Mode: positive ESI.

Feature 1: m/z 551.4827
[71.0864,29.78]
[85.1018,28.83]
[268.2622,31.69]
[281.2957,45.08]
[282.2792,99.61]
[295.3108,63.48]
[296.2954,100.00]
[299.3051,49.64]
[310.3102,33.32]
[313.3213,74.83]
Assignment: Low-mass fragments fit 85.1018 C6H13+, 71.0864 C5H11+. Eluted at 1248 s.

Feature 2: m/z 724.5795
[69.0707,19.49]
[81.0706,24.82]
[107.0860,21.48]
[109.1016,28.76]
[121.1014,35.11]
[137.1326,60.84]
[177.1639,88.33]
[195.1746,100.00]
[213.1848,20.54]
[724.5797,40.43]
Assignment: Low-mass fragments fit 121.1014 C9H13+, 109.1016 C8H13+, 107.0860 C8H11+, 81.0706 C6H9+. Eluted at 1246 s.

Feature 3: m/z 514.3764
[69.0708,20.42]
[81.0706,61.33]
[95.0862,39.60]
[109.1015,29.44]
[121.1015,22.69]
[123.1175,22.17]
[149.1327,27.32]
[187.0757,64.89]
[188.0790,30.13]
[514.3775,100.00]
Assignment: Ion C36H49O2+, likely [M+H]+ of C36H48O2; structure open. Likely class: Prenol lipids. The selected precursor is its M+1 isotope peak. Eluted at 1251 s.

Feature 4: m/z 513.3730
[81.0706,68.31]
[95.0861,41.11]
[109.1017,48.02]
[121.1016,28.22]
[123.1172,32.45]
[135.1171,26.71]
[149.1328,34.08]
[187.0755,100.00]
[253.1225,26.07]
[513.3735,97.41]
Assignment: Ion C36H49O2+, likely [M+H]+ of C36H48O2; structure open. Likely class: Prenol lipids. Eluted at 1242 s.
Candidates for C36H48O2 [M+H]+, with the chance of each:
  CC(C)=CCCC(C)=CCCC(C)=CCCC(C)=CCCC(C)=CCC1=C(C)C(=O)c2ccccc2C1=O: 0.49
  something else: 0.51
Annotated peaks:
  81.0706 C6H9+
  95.0861 C7H11+
  109.1017 C8H13+
  121.1016 C9H13+
  123.1172 C9H15+
  135.1171 C10H15+
  149.1328 C11H17+
  187.0755 C12H11O2+
  513.3735 C36H49O2+ (precursor)

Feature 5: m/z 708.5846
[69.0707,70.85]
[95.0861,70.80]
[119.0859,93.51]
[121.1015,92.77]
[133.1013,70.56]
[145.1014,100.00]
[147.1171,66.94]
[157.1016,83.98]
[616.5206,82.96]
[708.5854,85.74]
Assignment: Low-mass fragments fit 157.1016 C12H13+, 147.1171 C11H15+, 145.1014 C11H13+, 121.1015 C9H13+, 119.0859 C9H11+, 95.0861 C7H11+, 69.0707 C5H9+. Eluted at 1248 s.

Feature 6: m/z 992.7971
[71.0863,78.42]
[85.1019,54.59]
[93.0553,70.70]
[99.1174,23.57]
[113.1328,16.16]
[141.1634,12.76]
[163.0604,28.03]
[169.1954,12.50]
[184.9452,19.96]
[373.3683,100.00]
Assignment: Low-mass fragments fit 169.1954 C12H25+, 113.1328 C8H17+, 99.1174 C7H15+, 93.0553 C3H9O3+, 85.1019 C6H13+, 71.0863 C5H11+. Eluted at 1252 s.

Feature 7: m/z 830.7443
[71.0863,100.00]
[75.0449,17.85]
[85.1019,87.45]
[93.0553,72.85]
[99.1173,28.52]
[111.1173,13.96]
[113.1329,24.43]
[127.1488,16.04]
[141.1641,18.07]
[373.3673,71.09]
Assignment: Low-mass fragments fit 141.1641 C10H21+, 127.1488 C9H19+, 113.1329 C8H17+, 111.1173 C8H15+, 99.1173 C7H15+, 93.0553 C3H9O3+, 85.1019 C6H13+, 75.0449 C3H7O2+, 71.0863 C5H11+. Eluted at 1252 s.

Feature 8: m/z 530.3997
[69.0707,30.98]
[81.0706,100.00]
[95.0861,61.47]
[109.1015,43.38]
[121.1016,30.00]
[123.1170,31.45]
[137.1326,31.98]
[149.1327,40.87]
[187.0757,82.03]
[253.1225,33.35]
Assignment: Tentatively CC(C)=CCCC(C)=CCCC(C)=CCCC(C)=CCCC(C)=CCC1=C(C)C(=O)c2ccccc2C1=O (C36H48O2, [M+NH4]+). Eluted at 1249 s.
Candidates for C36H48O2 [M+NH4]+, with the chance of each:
  CC(C)=CCCC(C)=CCCC(C)=CCCC(C)=CCCC(C)=CCC1=C(C)C(=O)c2ccccc2C1=O: 0.59
  something else: 0.41
Annotated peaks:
  69.0707 C5H9+
  81.0706 C6H9+
  95.0861 C7H11+
  109.1015 C8H13+
  121.1016 C9H13+
  123.1170 C9H15+
  137.1326 C10H17+
  149.1327 C11H17+
  187.0757 C12H11O2+
  253.1225 C17H17O2+

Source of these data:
Organism: Halapricum desulfurican
Instrument: Q Exactive
Material: archaeal cells, intact polar lipids
Strain: HSR12-1
Study: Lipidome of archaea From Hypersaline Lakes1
